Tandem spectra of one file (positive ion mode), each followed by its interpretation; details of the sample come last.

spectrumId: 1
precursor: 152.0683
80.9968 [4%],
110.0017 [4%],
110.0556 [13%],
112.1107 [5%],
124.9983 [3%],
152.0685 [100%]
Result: Best ion formula, uncertain: C6H11NNaO2+. Elutes at 0.5 min.

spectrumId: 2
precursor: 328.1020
97.0178 [7%],
105.0303 [5%],
141.0175 [8%] C6H5O4+,
152.0679 [100%],
153.0709 [15%],
159.0216 [10%],
185.0079 [4%] C7H5O6+,
194.9074 [4%],
248.0817 [5%],
265.2549 [5%],
268.9491 [4%],
274.9009 [5%]
Result: Best ion formula, uncertain: C14H18NO8+. Class: Organooxygen compounds. This scan alone may not settle the call. Elutes at 0.6 min.

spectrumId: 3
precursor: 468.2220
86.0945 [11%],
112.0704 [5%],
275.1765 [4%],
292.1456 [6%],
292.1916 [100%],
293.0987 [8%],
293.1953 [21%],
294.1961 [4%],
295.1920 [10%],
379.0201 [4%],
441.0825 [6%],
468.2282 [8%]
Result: Mass differences fit C6H8O6 to 292.1916. Small ions: 86.0945 C5H12N+. Tentative formulas, best first: C23H34NO9+, score 0.16. Elutes at 3.0 min.

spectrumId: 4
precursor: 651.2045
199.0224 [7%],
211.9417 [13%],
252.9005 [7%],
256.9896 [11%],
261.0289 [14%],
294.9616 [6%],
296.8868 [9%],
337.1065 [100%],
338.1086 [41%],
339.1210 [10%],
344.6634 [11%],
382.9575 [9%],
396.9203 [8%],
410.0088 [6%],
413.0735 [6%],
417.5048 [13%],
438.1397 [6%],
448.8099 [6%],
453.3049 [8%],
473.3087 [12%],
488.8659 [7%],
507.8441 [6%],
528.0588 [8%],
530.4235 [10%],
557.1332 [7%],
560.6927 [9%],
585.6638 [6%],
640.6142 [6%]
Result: Unassigned. Elutes at 3.5 min.

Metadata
Sample origin: Homo sapiens
Instrument: maXis
Material: urine
Clinical group: healthy
Title: DrugMetabolism
